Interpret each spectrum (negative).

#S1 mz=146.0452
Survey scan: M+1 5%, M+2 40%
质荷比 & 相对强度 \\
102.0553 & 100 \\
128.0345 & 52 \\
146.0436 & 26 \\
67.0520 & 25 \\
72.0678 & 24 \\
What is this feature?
Mass differences fit H2O to 128.0345, CO2 to 102.0553. Fragment formulas: 128.0345 C5H6NO3-, 102.0553 C4H8NO2-. [M-H]- of C5H9NO4; best candidate, uncertain: glutamic acid, NC(CCC(=O)O)C(=O)O. Class: Carboxylic acids and derivatives. It comes off at 22 s. Collision energy 57.
Ranked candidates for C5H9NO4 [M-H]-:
glutamic acid, NC(CCC(=O)O)C(=O)O 0.60
2-amino-5,5-dihydroxypent-4-enoic acid, NC(CC=C(O)O)C(=O)O 0.04
threo-beta-Methylaspartic acid, CC(C(=O)O)C(N)C(=O)O 0.04
none of these 0.32

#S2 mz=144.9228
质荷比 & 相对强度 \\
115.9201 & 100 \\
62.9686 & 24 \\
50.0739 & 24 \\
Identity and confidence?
Likely inorganic or metal-containing ion. This scan alone may not settle the call. The spectrum may be mixed. It comes off at 23 s. Collision energy 57.

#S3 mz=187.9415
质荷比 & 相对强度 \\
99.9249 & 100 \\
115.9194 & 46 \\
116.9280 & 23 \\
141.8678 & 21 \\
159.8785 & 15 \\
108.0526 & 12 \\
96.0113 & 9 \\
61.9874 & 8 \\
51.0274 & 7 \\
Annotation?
Likely inorganic or metal-containing ion. It comes off at 23 s. Collision energy 57.

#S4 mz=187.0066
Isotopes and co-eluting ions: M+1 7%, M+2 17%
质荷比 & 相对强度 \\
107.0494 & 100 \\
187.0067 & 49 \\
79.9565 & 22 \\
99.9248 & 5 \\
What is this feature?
Mass differences fit SO3 to 107.0494. Likely p-Cresol sulfate, Cc1ccc(OS(=O)(=O)O)cc1 (C7H8O4S, [M-H]-). Class: Organic sulfuric acids and derivatives. It comes off at 23 s. Collision energy 57.
Ranked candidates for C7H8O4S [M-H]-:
p-Cresol sulfate, Cc1ccc(OS(=O)(=O)O)cc1 0.73
o-cresol sulfate, Cc1ccccc1OS(=O)(=O)O 0.05
none of these 0.22

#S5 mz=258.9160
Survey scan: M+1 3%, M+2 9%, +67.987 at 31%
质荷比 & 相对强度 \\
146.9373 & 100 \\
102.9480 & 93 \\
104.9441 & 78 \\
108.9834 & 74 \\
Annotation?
Likely inorganic or metal-containing ion. It comes off at 23 s. Collision energy 57.

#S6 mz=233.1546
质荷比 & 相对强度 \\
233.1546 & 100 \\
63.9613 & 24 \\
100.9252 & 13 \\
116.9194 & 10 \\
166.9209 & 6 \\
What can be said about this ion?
Ion formula probably C15H21O2-. The spectrum may be mixed. It comes off at 23 s. Collision energy 57.

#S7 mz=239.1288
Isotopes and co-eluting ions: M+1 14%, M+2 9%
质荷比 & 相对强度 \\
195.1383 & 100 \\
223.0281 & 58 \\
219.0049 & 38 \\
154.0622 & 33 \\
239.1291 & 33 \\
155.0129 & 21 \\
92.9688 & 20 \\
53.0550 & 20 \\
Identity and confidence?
Mass differences fit CO2 to 195.1383. Ion formula probably C13H19O4-. It comes off at 23 s. Collision energy 57.

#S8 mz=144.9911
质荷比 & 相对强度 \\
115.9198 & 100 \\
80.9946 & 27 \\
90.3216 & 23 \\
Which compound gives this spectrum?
Ion formula probably C3HF4O2-. Much of the strong signal is not assigned to this ion. The spectrum may be mixed. It comes off at 23 s. Collision energy 57.

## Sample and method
Acquired on: Thermo Q Exactive HF hybrid Orbitrap
Preparation in this study: Drugs (64 mM DMSO stocks) added to BHI at 20 µM; supernatant 20 µL extracted; HILIC (BEH Amide), Q Exactive HF, ESI+ and ESI-, full MS-ddMS2, 60-900 m/z; MS-DIAL.
Material: bacterial growth medium
Treatment: Pinacidilmonohydrate
Run type: medium control
Medium: Brain Heart Infusion
Dose: 20 µM
Title: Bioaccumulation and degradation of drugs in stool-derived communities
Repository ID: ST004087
